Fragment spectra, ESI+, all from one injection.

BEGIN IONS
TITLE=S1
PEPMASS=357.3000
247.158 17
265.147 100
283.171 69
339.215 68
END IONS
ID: Ion formula C21H41O4+; adduct and structure open. This scan alone may not settle the call. Some main peaks are unassigned, so the spectrum may be mixed. tR 597 s.

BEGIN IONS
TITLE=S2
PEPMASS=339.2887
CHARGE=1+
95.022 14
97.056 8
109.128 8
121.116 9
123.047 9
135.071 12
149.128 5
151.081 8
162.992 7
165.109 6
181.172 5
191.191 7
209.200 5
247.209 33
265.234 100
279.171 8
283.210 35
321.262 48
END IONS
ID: Ion formula C21H39O3+; adduct and structure open. This scan alone may not settle the call. Some main peaks are unassigned, so the spectrum may be mixed. tR 598 s.

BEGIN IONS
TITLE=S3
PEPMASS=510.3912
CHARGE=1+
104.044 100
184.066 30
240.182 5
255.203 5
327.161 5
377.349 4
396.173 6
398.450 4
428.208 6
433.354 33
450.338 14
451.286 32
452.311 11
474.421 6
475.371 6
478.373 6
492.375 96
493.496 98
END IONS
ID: Ion formula probably C26H57NO6P+. tR 600 s.

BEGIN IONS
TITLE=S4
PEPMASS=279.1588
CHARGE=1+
149.023 100 C8H5O3+
211.912 3
229.924 34
239.902 5
239.921 15
249.903 3
END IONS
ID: Tentatively Dibutyl phthalate, CCCCOC(=O)c1ccccc1C(=O)OCCCC or a related isomer (C16H22O4, [M+H]+). Estimated probability 0.54. tR 602 s.
Candidates for C16H22O4 [M+H]+, with the chance of each: Dibutyl phthalate, CCCCOC(=O)c1ccccc1C(=O)OCCCC: 0.35; not listed: 0.65

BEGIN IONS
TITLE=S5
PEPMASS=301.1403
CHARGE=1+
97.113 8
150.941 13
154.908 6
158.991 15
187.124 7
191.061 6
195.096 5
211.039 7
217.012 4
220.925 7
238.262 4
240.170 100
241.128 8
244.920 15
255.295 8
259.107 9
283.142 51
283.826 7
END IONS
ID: Ion formula probably C16H22NaO4+. This scan alone may not settle the call. Some main peaks are unassigned, so the spectrum may be mixed. tR 603 s.

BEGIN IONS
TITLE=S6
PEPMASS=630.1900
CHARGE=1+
223.016 31
224.163 12 C11H20N4O+•
225.131 20
270.099 13 C13H12N5O2+
355.122 23 C13H28BrN2O4+
356.217 26 C17H30N3O5+
357.162 48
371.133 74
372.168 51 C18H22N5O4+
373.158 100
377.257 14
447.116 40
571.414 17
593.559 10
595.095 70
611.632 36
612.440 49
613.316 25
END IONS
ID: Ion formula probably C29H37BrN5O6+. This scan alone may not settle the call. Estimated probability 0.72. tR 606 s.

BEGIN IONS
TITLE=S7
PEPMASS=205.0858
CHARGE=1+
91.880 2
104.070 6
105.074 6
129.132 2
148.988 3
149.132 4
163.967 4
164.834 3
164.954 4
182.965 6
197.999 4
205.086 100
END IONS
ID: Ion formula probably C12H13O3+. This scan alone may not settle the call. tR 606 s.

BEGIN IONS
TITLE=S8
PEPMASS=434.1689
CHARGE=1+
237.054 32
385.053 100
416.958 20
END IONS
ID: Ion formula probably C22H26F2N3O2S+. This scan alone may not settle the call. Some main peaks are unassigned, so the spectrum may be mixed. tR 608 s.

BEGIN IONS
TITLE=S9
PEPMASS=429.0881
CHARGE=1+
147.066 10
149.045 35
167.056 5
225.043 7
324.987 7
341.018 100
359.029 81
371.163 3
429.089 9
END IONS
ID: Likely siloxane background ion. Estimated probability 0.95. tR 612 s.

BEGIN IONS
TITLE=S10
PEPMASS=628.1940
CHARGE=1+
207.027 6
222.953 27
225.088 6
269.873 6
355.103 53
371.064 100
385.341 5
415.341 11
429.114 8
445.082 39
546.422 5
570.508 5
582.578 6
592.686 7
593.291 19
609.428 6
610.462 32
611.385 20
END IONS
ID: Likely siloxane background ion. This scan alone may not settle the call. Estimated probability 0.93. tR 615 s.

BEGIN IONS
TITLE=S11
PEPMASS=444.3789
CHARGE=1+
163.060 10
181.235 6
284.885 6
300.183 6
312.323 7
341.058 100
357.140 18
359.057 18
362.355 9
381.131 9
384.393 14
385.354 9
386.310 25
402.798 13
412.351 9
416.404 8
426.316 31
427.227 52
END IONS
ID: Likely siloxane background ion. This scan alone may not settle the call. Estimated probability 0.93. tR 615 s.

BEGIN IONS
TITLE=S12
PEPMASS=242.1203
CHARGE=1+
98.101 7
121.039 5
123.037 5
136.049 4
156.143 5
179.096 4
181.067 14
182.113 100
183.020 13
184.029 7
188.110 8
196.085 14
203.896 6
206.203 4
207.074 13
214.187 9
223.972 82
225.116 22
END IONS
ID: Ion formula probably C12H20NO2S+. Some main peaks are unassigned, so the spectrum may be mixed. tR 619 s.

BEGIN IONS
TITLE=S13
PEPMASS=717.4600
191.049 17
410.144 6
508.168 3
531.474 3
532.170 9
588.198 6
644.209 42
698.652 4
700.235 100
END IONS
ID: Ion formula probably C42H61N4O6+. This scan alone may not settle the call. Some main peaks are unassigned, so the spectrum may be mixed. tR 630 s.

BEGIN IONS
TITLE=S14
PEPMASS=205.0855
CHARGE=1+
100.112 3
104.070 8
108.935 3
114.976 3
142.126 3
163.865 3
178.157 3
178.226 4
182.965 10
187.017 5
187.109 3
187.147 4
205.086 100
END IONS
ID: Ion formula probably C12H13O3+. This scan alone may not settle the call. tR 633 s.

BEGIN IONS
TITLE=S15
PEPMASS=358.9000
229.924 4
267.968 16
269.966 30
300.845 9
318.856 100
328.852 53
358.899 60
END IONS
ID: Likely inorganic or metal-containing ion. Estimated probability 0.80. tR 635 s.

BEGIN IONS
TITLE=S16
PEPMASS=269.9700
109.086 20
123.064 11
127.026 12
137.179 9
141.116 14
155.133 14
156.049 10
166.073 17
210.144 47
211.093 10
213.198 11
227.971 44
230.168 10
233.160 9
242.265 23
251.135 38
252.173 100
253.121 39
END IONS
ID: Likely inorganic or metal-containing ion. This scan alone may not settle the call. Estimated probability 0.78. tR 637 s.

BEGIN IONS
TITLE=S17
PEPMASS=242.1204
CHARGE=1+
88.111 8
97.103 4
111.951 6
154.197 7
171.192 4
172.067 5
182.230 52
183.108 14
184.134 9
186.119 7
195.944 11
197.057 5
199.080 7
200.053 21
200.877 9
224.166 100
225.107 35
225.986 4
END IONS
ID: Ion formula probably C12H20NO2S+. This scan alone may not settle the call. Some main peaks are unassigned, so the spectrum may be mixed. tR 641 s.

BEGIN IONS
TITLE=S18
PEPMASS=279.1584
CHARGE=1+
149.023 100 C8H5O3+
229.923 20
239.902 4
239.922 6
279.157 4 precursor
END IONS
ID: Likely formula C16H22O4 ([M+H]+, ion C16H23O4+). Estimated probability 0.92. tR 643 s.
Candidates for C16H22O4 [M+H]+, with the chance of each: Dibutyl phthalate, CCCCOC(=O)c1ccccc1C(=O)OCCCC: 0.30; Diisobutyl phthalate, CC(C)COC(=O)c1ccccc1C(=O)OCC(C)C: 0.08; MEHP, CCCCC(CC)COC(=O)c1ccccc1C(=O)O: 0.05; Octyl hydrogen phthalate, CCCCCCCCOC(=O)c1ccccc1C(=O)O: 0.05; not listed: 0.52

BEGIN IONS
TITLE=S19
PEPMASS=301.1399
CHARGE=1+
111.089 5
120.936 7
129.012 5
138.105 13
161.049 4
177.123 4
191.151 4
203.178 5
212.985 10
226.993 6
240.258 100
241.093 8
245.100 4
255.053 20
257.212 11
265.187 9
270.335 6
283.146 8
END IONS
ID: Ion formula probably C16H22NaO4+. This scan alone may not settle the call. Some main peaks are unassigned, so the spectrum may be mixed. tR 644 s.

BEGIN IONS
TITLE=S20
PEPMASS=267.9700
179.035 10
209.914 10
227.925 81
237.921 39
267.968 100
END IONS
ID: Likely inorganic or metal-containing ion. Estimated probability 0.80. tR 647 s.

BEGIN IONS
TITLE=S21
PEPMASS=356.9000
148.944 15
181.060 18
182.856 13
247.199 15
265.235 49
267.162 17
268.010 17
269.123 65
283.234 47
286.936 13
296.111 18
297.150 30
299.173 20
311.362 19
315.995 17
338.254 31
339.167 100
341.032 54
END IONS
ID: Likely inorganic or metal-containing ion. This scan alone may not settle the call. Estimated probability 0.78. tR 654 s.

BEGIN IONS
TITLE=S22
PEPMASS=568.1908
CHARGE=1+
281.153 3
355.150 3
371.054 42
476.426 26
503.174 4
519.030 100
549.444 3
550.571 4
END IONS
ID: Likely siloxane background ion. This scan alone may not settle the call. Estimated probability 0.93. tR 663 s.

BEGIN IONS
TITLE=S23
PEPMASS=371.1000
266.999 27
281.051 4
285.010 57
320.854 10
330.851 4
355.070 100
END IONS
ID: Likely siloxane background ion. This scan alone may not settle the call. Estimated probability 0.93. tR 664 s.

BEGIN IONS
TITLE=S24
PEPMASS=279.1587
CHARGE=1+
149.023 100 C8H5O3+
229.924 26
239.902 4
239.921 11
END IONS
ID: Tentatively Dibutyl phthalate, CCCCOC(=O)c1ccccc1C(=O)OCCCC or a related isomer (C16H22O4, [M+H]+). Estimated probability 0.54. tR 666 s.
Candidates for C16H22O4 [M+H]+, with the chance of each: Dibutyl phthalate, CCCCOC(=O)c1ccccc1C(=O)OCCCC: 0.35; not listed: 0.65

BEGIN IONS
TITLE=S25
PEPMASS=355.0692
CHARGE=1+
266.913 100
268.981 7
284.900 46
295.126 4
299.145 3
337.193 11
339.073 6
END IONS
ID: Likely siloxane background ion. This scan alone may not settle the call. Estimated probability 0.93. tR 667 s.

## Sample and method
Instrument: LTQ Velos ETD
Run details: run type: pooled QC; method: LC-MS/MS lipidomics positive mode
Project: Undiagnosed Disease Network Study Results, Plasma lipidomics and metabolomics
